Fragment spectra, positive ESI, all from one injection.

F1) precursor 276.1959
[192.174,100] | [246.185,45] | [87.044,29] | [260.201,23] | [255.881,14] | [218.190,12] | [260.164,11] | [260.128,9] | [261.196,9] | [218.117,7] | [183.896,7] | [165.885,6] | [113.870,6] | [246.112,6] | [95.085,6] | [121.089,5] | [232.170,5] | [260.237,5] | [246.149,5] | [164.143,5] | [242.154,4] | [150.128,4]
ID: Fragment formulas: 246.185 C16H24NO+, 192.174 C13H22N+, 87.044 C4H7O2+. C17H26NO2+; most likely C17H25NO2 as [M+H]+. No structure assigned. Confidence 0.78. tR 5.8 min.

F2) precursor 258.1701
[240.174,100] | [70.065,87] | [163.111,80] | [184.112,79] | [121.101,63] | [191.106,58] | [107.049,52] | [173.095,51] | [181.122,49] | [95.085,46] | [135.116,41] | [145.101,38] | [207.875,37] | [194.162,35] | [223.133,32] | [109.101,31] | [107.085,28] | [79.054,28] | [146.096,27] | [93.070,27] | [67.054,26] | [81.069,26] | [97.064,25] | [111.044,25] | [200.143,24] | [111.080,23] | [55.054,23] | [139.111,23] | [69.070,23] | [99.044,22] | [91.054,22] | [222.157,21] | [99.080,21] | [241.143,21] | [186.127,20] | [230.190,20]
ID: Fragments: 163.111 C11H15O+, 70.065 C4H8N+. Tentative composition C13H24NO4+. Confidence 0.60. tR 5.7 min.

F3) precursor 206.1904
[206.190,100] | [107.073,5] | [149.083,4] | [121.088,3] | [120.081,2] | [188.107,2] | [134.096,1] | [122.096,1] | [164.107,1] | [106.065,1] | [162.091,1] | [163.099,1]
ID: Assigned ions: 134.096 C9H12N+, 122.096 C8H12N+, 120.081 C8H10N+. C14H24N+; most likely C14H23N as [M+H]+. No structure assigned. Confidence 0.88. tR 6.6 min.

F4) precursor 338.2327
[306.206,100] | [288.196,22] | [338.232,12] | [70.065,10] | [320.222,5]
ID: Fragments: 306.206 C18H28NO3+, 288.196 C18H26NO2+. Tentatively CCCCCC(O)C=Cc1ocnc1CCCCCCC(=O)OC (C19H31NO4, [M+H]+). Confidence 0.51. tR 5.7 min.
Ranked candidates for C19H31NO4 [M+H]+: CCCCCC(O)C=Cc1ocnc1CCCCCCC(=O)OC, p=51%; none of these, p=49%

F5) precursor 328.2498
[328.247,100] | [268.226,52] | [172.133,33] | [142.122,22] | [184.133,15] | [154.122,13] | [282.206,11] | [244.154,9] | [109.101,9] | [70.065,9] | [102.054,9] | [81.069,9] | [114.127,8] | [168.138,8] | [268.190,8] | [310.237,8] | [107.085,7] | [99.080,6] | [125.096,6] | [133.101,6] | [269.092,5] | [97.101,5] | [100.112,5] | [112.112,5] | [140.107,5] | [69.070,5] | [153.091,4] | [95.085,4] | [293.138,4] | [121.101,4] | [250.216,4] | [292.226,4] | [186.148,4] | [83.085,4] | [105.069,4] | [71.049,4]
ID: By mass alone: 168.138 C10H18NO+, 154.122 C9H16NO+, 142.122 C8H16NO+, 114.127 C7H16N+, 109.101 C8H13+, 102.054 C4H8NO2+, 81.069 C6H9+, 70.065 C4H8N+. tR 5.4 min.

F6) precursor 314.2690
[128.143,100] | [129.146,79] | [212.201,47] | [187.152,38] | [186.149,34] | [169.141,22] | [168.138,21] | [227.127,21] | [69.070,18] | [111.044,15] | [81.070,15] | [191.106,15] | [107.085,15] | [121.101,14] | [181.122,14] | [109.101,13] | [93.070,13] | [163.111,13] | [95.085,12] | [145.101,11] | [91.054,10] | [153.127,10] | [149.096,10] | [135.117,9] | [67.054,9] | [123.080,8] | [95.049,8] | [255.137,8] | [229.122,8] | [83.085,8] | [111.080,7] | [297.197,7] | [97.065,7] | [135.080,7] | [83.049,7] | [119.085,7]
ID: Fragment formulas: 212.201 C13H26NO+, 186.149 C10H20NO2+, 128.143 C8H18N+. Tentative composition C18H36NO3+. Confidence 0.65. tR 6.6 min.

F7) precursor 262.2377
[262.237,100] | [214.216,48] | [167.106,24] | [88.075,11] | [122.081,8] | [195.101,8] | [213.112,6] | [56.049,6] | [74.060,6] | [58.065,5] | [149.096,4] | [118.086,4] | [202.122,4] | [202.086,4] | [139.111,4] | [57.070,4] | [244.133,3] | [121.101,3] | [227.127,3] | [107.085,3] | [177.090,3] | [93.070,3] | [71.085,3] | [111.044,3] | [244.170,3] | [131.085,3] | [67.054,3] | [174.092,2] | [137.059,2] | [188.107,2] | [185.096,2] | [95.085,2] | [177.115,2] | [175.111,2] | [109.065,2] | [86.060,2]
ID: Peaks explained: 214.216 C13H28NO+, 122.081 C4H12NO3+, 88.075 C4H10NO+. Tentative composition C14H32NO3+. Confidence 0.87. tR 6.4 min.

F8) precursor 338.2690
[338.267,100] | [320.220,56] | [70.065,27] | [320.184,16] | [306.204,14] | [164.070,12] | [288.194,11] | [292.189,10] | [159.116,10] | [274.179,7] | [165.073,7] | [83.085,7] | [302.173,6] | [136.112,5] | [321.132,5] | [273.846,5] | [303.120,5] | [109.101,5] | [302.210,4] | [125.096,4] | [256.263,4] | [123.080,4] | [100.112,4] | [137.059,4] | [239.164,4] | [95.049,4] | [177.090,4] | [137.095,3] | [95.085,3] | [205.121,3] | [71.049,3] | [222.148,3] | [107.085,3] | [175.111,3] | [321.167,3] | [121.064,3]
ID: Assigned ions: 164.070 C9H10NO2+, 70.065 C4H8N+. Tentative composition C20H36NO3+. tR 5.8 min.

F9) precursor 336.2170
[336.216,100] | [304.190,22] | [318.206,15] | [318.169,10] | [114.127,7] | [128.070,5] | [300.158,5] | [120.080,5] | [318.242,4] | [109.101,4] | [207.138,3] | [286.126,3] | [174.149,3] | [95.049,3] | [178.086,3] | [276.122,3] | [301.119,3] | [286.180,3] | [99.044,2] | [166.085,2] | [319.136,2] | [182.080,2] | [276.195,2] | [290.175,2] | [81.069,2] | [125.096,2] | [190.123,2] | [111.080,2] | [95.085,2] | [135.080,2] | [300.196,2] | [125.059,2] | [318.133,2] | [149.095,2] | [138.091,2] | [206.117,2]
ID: Assigned ions: 318.206 C19H28NO3+, 304.190 C18H26NO3+. C19H30NO4+; most likely C19H29NO4 as [M+H]+. No structure assigned. Confidence 0.81. tR 6.0 min.

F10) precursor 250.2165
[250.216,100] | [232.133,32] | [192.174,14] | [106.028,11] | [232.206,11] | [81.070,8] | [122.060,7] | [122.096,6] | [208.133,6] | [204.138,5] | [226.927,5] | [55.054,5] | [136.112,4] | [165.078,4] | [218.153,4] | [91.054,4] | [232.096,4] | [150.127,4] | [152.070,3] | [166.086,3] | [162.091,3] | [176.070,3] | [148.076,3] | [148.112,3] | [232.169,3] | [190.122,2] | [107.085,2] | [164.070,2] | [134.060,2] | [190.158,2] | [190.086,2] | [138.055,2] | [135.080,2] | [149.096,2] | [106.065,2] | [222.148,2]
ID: Assigned ions: 232.206 C16H26N+, 192.174 C13H22N+. Tentative composition C16H28NO+. tR 5.8 min.

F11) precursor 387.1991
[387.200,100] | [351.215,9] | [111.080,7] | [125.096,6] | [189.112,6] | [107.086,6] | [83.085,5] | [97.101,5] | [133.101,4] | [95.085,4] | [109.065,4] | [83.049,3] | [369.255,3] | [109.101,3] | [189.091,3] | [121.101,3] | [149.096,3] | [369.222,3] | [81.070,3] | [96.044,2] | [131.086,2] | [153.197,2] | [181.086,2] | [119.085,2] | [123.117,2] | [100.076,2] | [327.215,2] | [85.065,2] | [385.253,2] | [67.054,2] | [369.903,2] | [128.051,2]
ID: By mass alone: 133.101 C10H13+, 125.096 C8H13O+, 111.080 C7H11O+, 109.065 C7H9O+, 107.086 C8H11+, 97.101 C7H13+, 95.085 C7H11+, 83.085 C6H11+. tR 6.4 min.

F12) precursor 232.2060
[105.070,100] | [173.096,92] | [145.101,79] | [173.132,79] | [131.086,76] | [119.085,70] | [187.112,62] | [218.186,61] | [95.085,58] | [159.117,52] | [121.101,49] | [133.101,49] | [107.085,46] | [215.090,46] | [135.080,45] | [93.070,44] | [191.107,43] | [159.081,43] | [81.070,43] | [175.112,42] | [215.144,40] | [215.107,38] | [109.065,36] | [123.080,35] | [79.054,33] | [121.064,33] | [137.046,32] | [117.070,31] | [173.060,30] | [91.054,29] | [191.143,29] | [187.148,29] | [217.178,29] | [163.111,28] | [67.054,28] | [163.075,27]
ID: Losses from the precursor: C2H7N to 187.148, C3H9N to 173.132. By mass alone: 173.132 C13H17+, 159.117 C12H15+, 145.101 C11H13+, 131.086 C10H11+, 121.101 C9H13+, 119.085 C9H11+, 105.070 C8H9+, 95.085 C7H11+. tR 6.4 min.

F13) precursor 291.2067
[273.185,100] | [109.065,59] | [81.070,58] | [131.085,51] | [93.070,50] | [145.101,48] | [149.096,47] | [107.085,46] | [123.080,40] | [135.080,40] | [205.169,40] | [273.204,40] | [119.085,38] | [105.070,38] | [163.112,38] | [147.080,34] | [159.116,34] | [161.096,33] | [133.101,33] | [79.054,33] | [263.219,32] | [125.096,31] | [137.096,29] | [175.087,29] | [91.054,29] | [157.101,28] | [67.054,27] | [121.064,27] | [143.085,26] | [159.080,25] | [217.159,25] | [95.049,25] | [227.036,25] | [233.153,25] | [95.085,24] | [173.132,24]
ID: By mass alone: 149.096 C10H13O+, 145.101 C11H13+, 131.085 C10H11+, 123.080 C8H11O+, 109.065 C7H9O+, 107.085 C8H11+, 93.070 C7H9+, 81.070 C6H9+. tR 5.6 min.

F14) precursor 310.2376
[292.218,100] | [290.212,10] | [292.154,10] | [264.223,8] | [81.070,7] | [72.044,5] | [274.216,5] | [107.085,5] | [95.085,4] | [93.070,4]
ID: By mass alone: 81.070 C6H9+, 72.044 C3H6NO+. tR 5.6 min.

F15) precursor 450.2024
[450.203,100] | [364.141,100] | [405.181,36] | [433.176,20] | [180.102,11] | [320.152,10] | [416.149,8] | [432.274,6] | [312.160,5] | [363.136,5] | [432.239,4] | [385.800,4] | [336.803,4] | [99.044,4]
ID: Assigned ions: 433.176 C25H25N2O5+, 405.181 C24H25N2O4+, 180.102 C10H14NO2+. Tentative composition C25H28N3O5+. Confidence 0.51. tR 6.5 min.

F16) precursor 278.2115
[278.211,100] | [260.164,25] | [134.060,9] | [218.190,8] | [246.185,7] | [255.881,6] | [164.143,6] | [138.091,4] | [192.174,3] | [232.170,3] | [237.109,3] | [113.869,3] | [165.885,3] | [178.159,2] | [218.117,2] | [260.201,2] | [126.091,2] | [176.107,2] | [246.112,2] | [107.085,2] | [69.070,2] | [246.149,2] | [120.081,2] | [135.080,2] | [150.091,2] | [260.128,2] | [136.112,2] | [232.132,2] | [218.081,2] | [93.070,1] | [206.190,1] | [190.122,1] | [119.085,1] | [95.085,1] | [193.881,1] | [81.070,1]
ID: Fragments: 218.190 C15H24N+, 134.060 C8H8NO+. Tentative composition C17H28NO2+. Confidence 0.84. tR 6.5 min.

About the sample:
Instrument: Orbitrap Fusion Lumos
Preparation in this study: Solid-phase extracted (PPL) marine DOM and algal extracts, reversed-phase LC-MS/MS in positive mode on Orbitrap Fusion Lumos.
Sample: method: positive mode, MS2, Orbitrap Fusion Lumos; material: algal extract
Data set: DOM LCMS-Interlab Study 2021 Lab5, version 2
